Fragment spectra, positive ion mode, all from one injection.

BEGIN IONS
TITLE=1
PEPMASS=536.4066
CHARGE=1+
57.0704 21 C4H9+
60.0805 20 C3H10N+
64.9766 3
67.0546 6 C5H7+
71.0870 11
81.0704 5 C6H9+
86.0964 49 C5H12N+
104.1062 100 C5H14NO+
105.1109 6
125.0004 30
134.0893 3
166.0628 19 C5H13NO3P+
184.0735 36
186.0786 11
238.1707 5
337.0981 4
481.2531 2
494.4331 2
END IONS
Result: Likely formula C28H58NO6P ([M+H]+, ion C28H59NO6P+). Likely class: Glycerophospholipids. (p = 0.88). It comes off at 5.6 min.
Candidates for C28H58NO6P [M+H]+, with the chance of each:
6% CCCCCCCCCCCCCCCCCCOCC(CP(=O)([O-])OCC[N+](C)(C)C)OC(C)=O
5% CCCCCCCCCCCCC=CCCCCCOCC(COP(=O)([O-])OCC[N+](C)(C)C)OC
89% none of these

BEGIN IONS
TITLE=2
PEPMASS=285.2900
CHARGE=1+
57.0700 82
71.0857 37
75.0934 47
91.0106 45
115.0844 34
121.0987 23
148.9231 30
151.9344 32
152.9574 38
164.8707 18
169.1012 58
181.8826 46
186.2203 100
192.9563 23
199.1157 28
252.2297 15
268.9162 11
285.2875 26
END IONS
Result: Best ion formula, uncertain: C17H37N2O+. Some main peaks are unassigned, so the spectrum may be mixed. It comes off at 5.6 min.

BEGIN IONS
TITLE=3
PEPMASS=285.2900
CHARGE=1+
57.0701 100 C4H9+
58.0647 68 C3H8N+
84.0448 5 C4H6NO+
106.0723 38
119.1300 3
157.0874 12
158.0924 11
183.0779 29
191.0691 22
192.8693 9
199.1207 16
213.1676 23
259.7516 3
END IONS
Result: Tentatively N-[3-(Dimethylamino)propyl]dodecanamide, CCCCCCCCCCCC(=O)NCCCN(C)C or a related isomer (C17H36N2O, [M+H]+). (p = 0.53). It comes off at 5.6 min.
Candidates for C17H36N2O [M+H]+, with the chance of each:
18% N-[3-(Dimethylamino)propyl]dodecanamide, CCCCCCCCCCCC(=O)NCCCN(C)C
82% none of these

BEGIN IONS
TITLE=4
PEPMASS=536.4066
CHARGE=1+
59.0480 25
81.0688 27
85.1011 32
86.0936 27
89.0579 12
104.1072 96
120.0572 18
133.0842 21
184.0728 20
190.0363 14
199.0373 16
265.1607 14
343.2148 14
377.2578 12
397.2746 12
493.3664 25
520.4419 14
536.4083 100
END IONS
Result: By mass alone: 104.1072 C5H14NO+, 85.1011 C6H13+, 81.0688 C6H9+. Often a marker: 104.1072 (choline); isomers are possible. Formula: undetermined. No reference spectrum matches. It comes off at 5.6 min.

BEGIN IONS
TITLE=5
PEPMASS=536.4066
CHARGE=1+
69.0714 22
81.0707 11
86.0960 45 C5H12N+
87.0987 32
89.0588 13
104.1056 100 C5H14NO+
105.1102 15
125.0002 20 C2H6O4P+
150.0652 49
158.9937 14
163.0500 16
166.0600 9
184.0729 12 C5H15NO4P+
184.8044 5
265.0990 10
430.4009 7
433.6917 12
481.2466 10
END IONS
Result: Probably LPC O-20:1, C28H58NO6P, as [M+H]+. (p = 0.75). It comes off at 5.6 min.

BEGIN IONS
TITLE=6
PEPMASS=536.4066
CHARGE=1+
57.0689 77 C4H9+
58.0412 44
59.0741 44
60.0810 100 C3H10N+
71.0729 45
86.0963 40 C5H12N+
98.0713 14
98.9852 19
104.1055 26 C5H14NO+
105.1105 33
124.9998 20 C2H6O4P+
127.0042 26
130.0829 24
182.8252 13
184.0728 8 C5H15NO4P+
189.1110 10
213.1230 11 C8H22O4P+
481.2588 7
END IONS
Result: Tentatively the lipid LPC O-20:1 (C28H58NO6P, [M+H]+). (p = 0.53). It comes off at 5.6 min.

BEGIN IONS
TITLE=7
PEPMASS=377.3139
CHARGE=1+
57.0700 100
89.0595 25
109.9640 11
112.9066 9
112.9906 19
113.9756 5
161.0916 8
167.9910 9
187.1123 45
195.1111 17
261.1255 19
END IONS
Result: By mass alone: 161.0916 C6H13N2O3+, 89.0595 C4H9O2+, 57.0700 C4H9+. Often a marker: 89.0595 (polyethylene glycol unit); isomers are possible. Formula: undetermined. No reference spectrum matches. It comes off at 5.6 min.

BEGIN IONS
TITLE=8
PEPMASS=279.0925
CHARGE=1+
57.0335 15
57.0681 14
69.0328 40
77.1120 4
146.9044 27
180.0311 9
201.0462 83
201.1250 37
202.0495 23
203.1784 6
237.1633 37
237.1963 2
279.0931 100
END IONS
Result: [M+H]+ of C18H15OP, probably Triphenylphosphine oxide, O=P(c1ccccc1)(c1ccccc1)c1ccccc1. It comes off at 5.6 min.

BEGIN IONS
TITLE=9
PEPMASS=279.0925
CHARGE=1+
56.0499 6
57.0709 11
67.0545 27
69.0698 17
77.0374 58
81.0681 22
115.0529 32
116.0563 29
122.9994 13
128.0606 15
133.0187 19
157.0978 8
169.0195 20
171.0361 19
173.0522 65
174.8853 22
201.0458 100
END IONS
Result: [M+H]+ of C18H15OP: Triphenylphosphine oxide, O=P(c1ccccc1)(c1ccccc1)c1ccccc1. It comes off at 5.6 min.

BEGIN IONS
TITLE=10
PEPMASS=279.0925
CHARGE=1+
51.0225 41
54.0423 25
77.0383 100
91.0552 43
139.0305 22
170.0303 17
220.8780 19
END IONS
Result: Composition C18H16OP+; not identified further. A better scan would help confirm this. It comes off at 5.6 min.

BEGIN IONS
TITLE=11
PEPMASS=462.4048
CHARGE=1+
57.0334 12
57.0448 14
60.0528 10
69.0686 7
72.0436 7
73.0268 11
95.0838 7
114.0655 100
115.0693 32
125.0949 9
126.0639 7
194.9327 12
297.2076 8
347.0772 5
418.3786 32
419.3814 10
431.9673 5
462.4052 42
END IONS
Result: By mass alone: 114.0655 C4H8N3O+, 72.0436 C3H6NO+, 57.0448 C2H5N2+, 57.0334 C3H5O+. Formula: undetermined. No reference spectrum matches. It comes off at 5.6 min.

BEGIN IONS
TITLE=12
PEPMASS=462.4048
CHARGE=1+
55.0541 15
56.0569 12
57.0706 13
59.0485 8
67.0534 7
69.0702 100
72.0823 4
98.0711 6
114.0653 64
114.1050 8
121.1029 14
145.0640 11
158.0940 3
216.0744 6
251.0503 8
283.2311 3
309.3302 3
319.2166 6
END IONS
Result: Tentative formulas, best first: C28H52N3O2+, score 0.55. If right, neutral C28H51N3O2, [M+H]+. If C28H52N3O2+: fragments: 145.0640 C10H9O+, 114.0653 C4H8N3O+, 98.0711 C4H8N3+, 69.0702 C5H9+, 67.0534 C5H7+, 59.0485 C3H7O+, 57.0706 C4H9+, 55.0541 C4H7+. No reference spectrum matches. It comes off at 5.6 min.

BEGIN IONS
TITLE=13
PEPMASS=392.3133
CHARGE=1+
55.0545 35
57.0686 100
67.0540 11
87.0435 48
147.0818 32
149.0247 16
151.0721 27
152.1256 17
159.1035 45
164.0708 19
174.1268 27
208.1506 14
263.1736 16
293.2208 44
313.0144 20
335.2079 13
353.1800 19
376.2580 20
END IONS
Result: By mass alone: 174.1268 C12H16N+, 87.0435 C4H7O2+, 67.0540 C5H7+, 55.0545 C4H7+. Formula: undetermined. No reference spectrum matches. It comes off at 5.6 min.

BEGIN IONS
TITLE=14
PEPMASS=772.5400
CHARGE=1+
57.0702 21 C4H9+
58.0738 5
89.0588 2
102.0570 2
114.1013 1
171.1368 100 C10H19O2+
172.1422 23
215.1609 2
392.3151 1
398.4644 3
452.1190 3
619.2845 1
693.3287 2
772.5419 2 C38H78NO14+ (precursor)
END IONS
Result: Best ion formula, uncertain: C38H78NO14+. (p = 0.52). It comes off at 5.6 min.
Candidates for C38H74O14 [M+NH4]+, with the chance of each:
27% CCCCCCCC(=O)OCCOCCOCCOCCOCCOCCOCCOCCOCCOCCOCCOC(=O)CCCCCCC
14% CCCCC(CC)C(=O)OCCOCCOCCOCCOCCOCCOCCOCCOCCOCCOCCOC(=O)C(CC)CCCC
7% CCCCCCCC(=O)OCCOCCOCCOCCOCCOCCOCCOCCOCCOCCOCCOC(=O)C(CC)CCCC
52% none of these

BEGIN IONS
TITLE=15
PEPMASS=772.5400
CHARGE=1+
57.0696 42 C4H9+
58.0727 8
69.0696 5 C5H9+
73.0276 13 C3H5O2+
86.0962 2
95.0849 14 C7H11+
101.0611 4
124.9967 8
129.0889 6
163.1082 5
171.1129 3
171.1377 100 C10H19O2+
172.1407 13
184.0738 17
408.1022 3
436.3237 3
460.2802 2
534.2391 5
END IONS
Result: [M+NH4]+ of C38H74O14; best candidate, uncertain: CCCCCCCC(=O)OCCOCCOCCOCCOCCOCCOCCOCCOCCOCCOCCOC(=O)CCCCCCC. A better scan would help confirm this. (p = 0.67). It comes off at 5.6 min.
Candidates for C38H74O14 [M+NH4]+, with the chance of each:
67% CCCCCCCC(=O)OCCOCCOCCOCCOCCOCCOCCOCCOCCOCCOCCOC(=O)CCCCCCC
6% CCCCCCCC(=O)OCCOCCOCCOCCOCCOCCOCCOCCOCCOCCOCCOC(=O)C(CC)CCCC
3% CCCCC(CC)C(=O)OCCOCCOCCOCCOCCOCCOCCOCCOCCOCCOCCOC(=O)C(CC)CCCC
24% none of these

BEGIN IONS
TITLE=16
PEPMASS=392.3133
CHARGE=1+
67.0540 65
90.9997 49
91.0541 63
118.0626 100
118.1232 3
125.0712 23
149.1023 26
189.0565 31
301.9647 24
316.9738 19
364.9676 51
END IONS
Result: By mass alone: 125.0712 C6H9N2O+, 91.0541 C7H7+, 67.0540 C5H7+. Often a marker: 91.0541 (benzyl or tropylium); isomers are possible. Formula: undetermined. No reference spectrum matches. It comes off at 5.6 min.

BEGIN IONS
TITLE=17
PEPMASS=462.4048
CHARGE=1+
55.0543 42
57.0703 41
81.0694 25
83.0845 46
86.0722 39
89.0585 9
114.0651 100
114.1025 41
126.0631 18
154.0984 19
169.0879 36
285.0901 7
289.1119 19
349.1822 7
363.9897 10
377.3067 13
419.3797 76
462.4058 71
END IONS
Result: By mass alone: 114.0651 C4H8N3O+, 89.0585 C4H9O2+, 83.0845 C6H11+, 81.0694 C6H9+, 57.0703 C4H9+, 55.0543 C4H7+. Formula: undetermined. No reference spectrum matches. It comes off at 5.7 min.

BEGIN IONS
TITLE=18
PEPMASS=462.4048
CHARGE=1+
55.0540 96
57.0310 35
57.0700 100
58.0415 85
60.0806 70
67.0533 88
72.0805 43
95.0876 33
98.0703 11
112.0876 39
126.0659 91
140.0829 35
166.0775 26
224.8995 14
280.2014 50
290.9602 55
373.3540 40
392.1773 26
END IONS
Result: By mass alone: 98.0703 C4H8N3+, 72.0805 C4H10N+, 67.0533 C5H7+, 60.0806 C3H10N+, 57.0700 C4H9+, 55.0540 C4H7+. Tentative formulas, best first: C28H52N3O2+, score 0.45. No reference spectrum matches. It comes off at 5.7 min.

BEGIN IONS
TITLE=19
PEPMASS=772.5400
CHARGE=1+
64.9787 10
90.0618 17
104.1079 11
138.0657 33
151.0391 24 C8H7O3+
161.1153 8
171.1369 100 C10H19O2+
174.1266 28 C12H16N+
178.1155 16
301.2747 17 C21H35N+•
397.2389 12 C28H31NO+•
464.1563 7
590.8582 23
620.8043 2
704.4354 2
740.8743 1
758.5652 4
772.5373 67 C38H78NO14+ (precursor)
END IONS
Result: Composition C38H78NO14+; not identified further. A better scan would help confirm this. (p = 0.98). It comes off at 5.7 min.

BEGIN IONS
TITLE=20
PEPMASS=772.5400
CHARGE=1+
57.0699 17 C4H9+
64.9769 6
71.0838 11
84.0870 12
84.1117 5
87.0437 6 C4H7O2+
89.0588 25 C4H9O2+
155.1278 10
171.1376 100 C10H19O2+
172.1398 17
174.1268 3
184.0734 16
342.1373 4
438.0242 3
506.2564 12
572.0998 6
623.7651 4
693.3195 8
END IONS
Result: Tentatively CCCCCCCC(=O)OCCOCCOCCOCCOCCOCCOCCOCCOCCOCCOCCOC(=O)CCCCCCC or a related isomer (C38H74O14, [M+NH4]+). A better scan would help confirm this. (p = 0.52). It comes off at 5.7 min.
Candidates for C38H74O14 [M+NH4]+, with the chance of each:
23% CCCCCCCC(=O)OCCOCCOCCOCCOCCOCCOCCOCCOCCOCCOCCOC(=O)CCCCCCC
19% CCCCCCCCCC(=O)OCCOCCOCCOCCOCCOCCOCCOCCOCCOCCOCCOC(=O)CCCCC
11% CCCCCCCC(=O)OCCOCCOCCOCCOCCOCCOCCOCCOCCOCCOCCOC(=O)C(CC)CCCC
4% CCCCC(CC)C(=O)OCCOCCOCCOCCOCCOCCOCCOCCOCCOCCOCCOC(=O)C(CC)CCCC
43% none of these

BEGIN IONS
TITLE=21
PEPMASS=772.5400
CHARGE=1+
57.0702 100 C4H9+
58.0727 18
73.0266 3
86.0932 11
93.0701 5 C7H9+
114.0647 7
171.1367 85 C10H19O2+
172.1417 2
184.0728 2
210.0885 4
224.0709 2
226.0833 7
307.1895 20 C18H27O4+
378.2604 10 C22H36NO4+
453.2646 4
590.4214 3
END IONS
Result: Tentatively CCCCCCCC(=O)OCCOCCOCCOCCOCCOCCOCCOCCOCCOCCOCCOC(=O)CCCCCCC or a related isomer (C38H74O14, [M+NH4]+). A better scan would help confirm this. (p = 0.51). It comes off at 5.7 min.
Candidates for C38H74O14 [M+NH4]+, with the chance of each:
23% CCCCCCCC(=O)OCCOCCOCCOCCOCCOCCOCCOCCOCCOCCOCCOC(=O)CCCCCCC
19% CCCCCCCCCC(=O)OCCOCCOCCOCCOCCOCCOCCOCCOCCOCCOCCOC(=O)CCCCC
11% CCCCCCCC(=O)OCCOCCOCCOCCOCCOCCOCCOCCOCCOCCOCCOC(=O)C(CC)CCCC
4% CCCCC(CC)C(=O)OCCOCCOCCOCCOCCOCCOCCOCCOCCOCCOCCOC(=O)C(CC)CCCC
43% none of these

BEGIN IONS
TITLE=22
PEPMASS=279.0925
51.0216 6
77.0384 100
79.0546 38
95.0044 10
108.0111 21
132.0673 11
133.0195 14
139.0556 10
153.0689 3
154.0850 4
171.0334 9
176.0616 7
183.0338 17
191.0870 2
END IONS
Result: Composition C18H16OP+; not identified further. It comes off at 5.7 min.

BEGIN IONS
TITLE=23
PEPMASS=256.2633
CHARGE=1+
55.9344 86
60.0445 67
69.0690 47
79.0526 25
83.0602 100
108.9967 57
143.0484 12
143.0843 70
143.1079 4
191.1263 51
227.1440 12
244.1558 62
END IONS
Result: Best ion formula, uncertain: C16H34NO+. Some main peaks are unassigned, so the spectrum may be mixed. It comes off at 5.7 min.

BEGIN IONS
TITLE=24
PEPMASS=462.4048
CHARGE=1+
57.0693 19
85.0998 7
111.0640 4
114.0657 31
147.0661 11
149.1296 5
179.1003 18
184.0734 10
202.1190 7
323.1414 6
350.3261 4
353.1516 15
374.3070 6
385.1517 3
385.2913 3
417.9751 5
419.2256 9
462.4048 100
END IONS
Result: By mass alone: 114.0657 C4H8N3O+, 57.0693 C4H9+. Formula: undetermined. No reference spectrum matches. It comes off at 5.7 min.

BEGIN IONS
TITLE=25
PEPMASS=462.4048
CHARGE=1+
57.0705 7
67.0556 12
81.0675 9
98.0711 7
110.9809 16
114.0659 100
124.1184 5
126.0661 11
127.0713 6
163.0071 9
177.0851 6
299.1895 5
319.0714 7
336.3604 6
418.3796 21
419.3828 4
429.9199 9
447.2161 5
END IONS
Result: Tentative formulas, best first: C28H52N3O2+, score 0.16. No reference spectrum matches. It comes off at 5.7 min.

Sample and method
Organism or sample type: Tunicata
MS platform: 6545 Q-TOF LC/MS
Preparation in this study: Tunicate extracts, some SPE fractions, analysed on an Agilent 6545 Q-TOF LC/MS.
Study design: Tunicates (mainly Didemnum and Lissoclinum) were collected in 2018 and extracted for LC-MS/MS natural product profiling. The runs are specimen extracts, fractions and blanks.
Method: Agilent 6545 Q-TOF LC/MS
Material: tunicate
Title: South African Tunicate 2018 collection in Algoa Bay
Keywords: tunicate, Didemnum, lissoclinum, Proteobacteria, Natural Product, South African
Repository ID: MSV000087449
